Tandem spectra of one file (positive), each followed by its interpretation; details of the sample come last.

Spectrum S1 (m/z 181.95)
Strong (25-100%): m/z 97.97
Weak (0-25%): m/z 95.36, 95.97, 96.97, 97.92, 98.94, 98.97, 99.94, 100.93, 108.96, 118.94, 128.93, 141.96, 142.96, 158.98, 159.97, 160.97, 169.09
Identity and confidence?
Reads as inorganic or metal-containing ion. This scan alone may not settle the call. Retention time: 0.8 min.

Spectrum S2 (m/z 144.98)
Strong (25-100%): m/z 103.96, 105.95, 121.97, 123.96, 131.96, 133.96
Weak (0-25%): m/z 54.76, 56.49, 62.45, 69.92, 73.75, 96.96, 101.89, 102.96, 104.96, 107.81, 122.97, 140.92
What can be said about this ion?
Reads as inorganic or metal-containing ion. This scan alone may not settle the call. Retention time: 1.9 min.

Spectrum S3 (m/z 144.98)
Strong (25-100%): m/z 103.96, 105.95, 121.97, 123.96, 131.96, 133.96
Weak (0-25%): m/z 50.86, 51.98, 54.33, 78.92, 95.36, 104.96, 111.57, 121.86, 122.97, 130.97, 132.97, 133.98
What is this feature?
Reads as inorganic or metal-containing ion. This scan alone may not settle the call. Retention time: 3.8 min.

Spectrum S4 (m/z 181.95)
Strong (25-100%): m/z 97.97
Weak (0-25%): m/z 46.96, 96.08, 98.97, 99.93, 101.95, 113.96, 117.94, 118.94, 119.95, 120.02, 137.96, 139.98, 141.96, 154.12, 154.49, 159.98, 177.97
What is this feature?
Reads as inorganic or metal-containing ion. This scan alone may not settle the call. Retention time: 4.7 min.

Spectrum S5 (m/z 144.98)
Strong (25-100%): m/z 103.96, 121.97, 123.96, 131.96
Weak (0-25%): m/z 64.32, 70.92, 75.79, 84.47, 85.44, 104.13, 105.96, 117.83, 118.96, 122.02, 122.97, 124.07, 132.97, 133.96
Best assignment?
Reads as inorganic or metal-containing ion. This scan alone may not settle the call. Retention time: 5.9 min.

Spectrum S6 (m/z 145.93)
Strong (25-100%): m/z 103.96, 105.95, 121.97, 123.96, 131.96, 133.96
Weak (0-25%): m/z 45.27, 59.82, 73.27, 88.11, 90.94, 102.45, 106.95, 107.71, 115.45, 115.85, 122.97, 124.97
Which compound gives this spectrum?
Reads as inorganic or metal-containing ion. This scan alone may not settle the call. Retention time: 7.6 min.

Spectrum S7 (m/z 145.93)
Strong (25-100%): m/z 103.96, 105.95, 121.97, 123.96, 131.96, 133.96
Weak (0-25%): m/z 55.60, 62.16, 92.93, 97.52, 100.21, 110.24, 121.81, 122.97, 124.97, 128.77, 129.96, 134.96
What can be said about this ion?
Reads as inorganic or metal-containing ion. This scan alone may not settle the call. Retention time: 7.7 min.

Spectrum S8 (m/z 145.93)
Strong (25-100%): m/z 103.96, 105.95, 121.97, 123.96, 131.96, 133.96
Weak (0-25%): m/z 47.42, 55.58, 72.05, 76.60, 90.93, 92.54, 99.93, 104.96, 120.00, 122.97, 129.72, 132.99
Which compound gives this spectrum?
Reads as inorganic or metal-containing ion. This scan alone may not settle the call. Retention time: 7.8 min.

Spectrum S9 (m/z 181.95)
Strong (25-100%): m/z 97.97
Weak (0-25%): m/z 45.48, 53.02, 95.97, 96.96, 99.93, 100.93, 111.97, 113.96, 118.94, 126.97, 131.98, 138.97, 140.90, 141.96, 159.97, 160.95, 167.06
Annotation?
Reads as inorganic or metal-containing ion. This scan alone may not settle the call. Retention time: 9.2 min.

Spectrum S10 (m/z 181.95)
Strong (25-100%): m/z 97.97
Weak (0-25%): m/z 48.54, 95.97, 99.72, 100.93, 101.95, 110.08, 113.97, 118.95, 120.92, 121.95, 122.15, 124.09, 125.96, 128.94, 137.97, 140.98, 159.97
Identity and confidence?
Reads as inorganic or metal-containing ion. This scan alone may not settle the call. Retention time: 9.3 min.

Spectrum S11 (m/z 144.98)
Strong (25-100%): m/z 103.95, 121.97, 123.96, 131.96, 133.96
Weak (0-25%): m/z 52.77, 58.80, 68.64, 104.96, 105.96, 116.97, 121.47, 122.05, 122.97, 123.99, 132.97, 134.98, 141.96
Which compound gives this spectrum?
Reads as inorganic or metal-containing ion. This scan alone may not settle the call. Retention time: 9.7 min.

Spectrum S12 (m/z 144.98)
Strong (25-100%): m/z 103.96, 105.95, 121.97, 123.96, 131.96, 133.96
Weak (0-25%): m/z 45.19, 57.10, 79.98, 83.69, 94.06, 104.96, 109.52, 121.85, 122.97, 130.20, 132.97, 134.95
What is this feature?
Reads as inorganic or metal-containing ion. This scan alone may not settle the call. Retention time: 9.9 min.

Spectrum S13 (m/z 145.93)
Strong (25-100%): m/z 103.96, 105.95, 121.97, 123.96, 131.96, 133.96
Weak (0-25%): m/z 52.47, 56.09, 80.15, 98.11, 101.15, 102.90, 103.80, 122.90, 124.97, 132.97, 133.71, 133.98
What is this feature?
Reads as inorganic or metal-containing ion. This scan alone may not settle the call. Retention time: 11.8 min.

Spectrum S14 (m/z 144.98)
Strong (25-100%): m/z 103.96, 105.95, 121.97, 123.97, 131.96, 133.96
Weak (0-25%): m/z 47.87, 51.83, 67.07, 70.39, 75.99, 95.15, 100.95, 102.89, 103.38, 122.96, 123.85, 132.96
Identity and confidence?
Reads as inorganic or metal-containing ion. This scan alone may not settle the call. Retention time: 13.9 min.

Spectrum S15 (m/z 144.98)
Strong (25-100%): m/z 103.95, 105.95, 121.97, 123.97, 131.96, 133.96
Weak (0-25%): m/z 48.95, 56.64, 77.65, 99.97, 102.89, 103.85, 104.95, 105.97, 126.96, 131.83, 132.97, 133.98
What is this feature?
Best ion formula, uncertain: C5H2N2NaS+. The call may need more than this one scan. Retention time: 17.9 min.

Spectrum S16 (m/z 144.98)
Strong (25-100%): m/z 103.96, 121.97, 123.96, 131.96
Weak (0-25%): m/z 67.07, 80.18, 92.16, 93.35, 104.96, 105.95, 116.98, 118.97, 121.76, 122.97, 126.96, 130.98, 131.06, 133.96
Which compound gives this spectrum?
Reads as inorganic or metal-containing ion. This scan alone may not settle the call. Retention time: 19.6 min.

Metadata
MS platform: maXis
Sample: run type: blank; method: aqueous extract, maXis
Title: Human dataset
Tags: Human, Gastrointestinal tract
MassIVE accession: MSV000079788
